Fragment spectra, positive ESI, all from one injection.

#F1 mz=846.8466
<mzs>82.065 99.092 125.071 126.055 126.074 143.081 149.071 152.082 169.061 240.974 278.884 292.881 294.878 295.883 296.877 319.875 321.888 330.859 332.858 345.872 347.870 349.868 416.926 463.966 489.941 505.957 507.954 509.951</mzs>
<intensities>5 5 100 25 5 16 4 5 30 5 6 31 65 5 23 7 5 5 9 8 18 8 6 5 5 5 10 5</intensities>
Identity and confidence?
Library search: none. No formula scored well. Fragments with one fitting formula: 169.061 C7H9N2O3+, 143.081 C6H11N2O2+, 99.092 C5H11N2+. tR 8.3 min.

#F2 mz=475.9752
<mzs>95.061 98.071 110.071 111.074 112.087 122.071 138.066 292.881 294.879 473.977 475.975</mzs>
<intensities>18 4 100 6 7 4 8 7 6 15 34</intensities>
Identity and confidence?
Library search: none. No formula scored well. Fragments with one fitting formula: 138.066 C6H8N3O+, 112.087 C5H10N3+, 110.071 C5H8N3+, 95.061 C5H7N2+. tR 8.5 min.

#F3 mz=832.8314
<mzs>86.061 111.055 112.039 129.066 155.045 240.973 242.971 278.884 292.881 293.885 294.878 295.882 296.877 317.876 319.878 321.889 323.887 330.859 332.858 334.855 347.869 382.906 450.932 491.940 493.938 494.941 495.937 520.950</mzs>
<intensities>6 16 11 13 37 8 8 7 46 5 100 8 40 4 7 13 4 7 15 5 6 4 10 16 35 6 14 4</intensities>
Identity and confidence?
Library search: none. No formula scored well. Fragments with one fitting formula: 155.045 C6H7N2O3+, 129.066 C5H9N2O2+, 112.039 C5H6NO2+, 111.055 C5H7N2O+, 86.061 C4H8NO+. tR 8.2 min.

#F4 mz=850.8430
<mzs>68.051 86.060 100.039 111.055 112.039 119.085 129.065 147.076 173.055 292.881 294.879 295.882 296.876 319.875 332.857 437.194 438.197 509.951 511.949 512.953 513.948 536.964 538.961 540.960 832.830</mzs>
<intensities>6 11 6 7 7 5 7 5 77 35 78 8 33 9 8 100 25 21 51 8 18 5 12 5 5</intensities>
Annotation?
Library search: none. No formula scored well. Fragments with one fitting formula: 173.055 C6H9N2O4+, 129.065 C5H9N2O2+, 112.039 C5H6NO2+, 111.055 C5H7N2O+, 100.039 C4H6NO2+, 86.060 C4H8NO+. tR 8.5 min.

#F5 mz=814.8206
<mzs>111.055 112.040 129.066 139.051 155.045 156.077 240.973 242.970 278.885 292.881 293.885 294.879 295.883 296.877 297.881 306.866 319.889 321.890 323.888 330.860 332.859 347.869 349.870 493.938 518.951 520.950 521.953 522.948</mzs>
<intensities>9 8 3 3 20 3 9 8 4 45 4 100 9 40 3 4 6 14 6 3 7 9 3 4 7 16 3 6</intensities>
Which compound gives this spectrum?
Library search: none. No formula scored well. Fragments with one fitting formula: 155.045 C6H7N2O3+, 112.040 C5H6NO2+, 111.055 C5H7N2O+. tR 8.2 min.

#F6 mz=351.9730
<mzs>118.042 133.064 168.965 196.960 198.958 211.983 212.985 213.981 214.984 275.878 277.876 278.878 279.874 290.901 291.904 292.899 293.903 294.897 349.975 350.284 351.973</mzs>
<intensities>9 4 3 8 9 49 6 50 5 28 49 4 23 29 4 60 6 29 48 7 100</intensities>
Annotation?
Reads as inorganic or metal-containing ion. tR 8.3 min.

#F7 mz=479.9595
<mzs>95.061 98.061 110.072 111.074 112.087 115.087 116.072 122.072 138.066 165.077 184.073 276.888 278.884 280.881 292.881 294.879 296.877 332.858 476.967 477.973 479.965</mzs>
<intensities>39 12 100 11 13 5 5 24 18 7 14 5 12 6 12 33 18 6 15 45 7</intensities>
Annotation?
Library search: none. No formula scored well. Fragments with one fitting formula: 122.072 C6H8N3+, 112.087 C5H10N3+, 110.072 C5H8N3+, 98.061 C5H8NO+, 95.061 C5H7N2+. tR 8.4 min.

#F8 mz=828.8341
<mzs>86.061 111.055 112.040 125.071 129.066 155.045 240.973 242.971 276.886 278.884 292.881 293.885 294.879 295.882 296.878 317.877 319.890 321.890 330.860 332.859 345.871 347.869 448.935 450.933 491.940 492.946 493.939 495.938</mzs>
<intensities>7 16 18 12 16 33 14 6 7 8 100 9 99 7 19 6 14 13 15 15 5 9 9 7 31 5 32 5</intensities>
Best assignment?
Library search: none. No formula scored well. Fragments with one fitting formula: 155.045 C6H7N2O3+, 129.066 C5H9N2O2+, 125.071 C6H9N2O+, 112.040 C5H6NO2+, 111.055 C5H7N2O+, 86.061 C4H8NO+. tR 8.3 min.

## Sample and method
Organism or sample type: Verongula (sponge)
This injection: method: C18 reversed phase, positive ESI, Bruker ImpactII Qq-TOF; extract: dichloromethane-methanol (1:1); setting: Florida Keys; material: frozen sponge tissue
Study: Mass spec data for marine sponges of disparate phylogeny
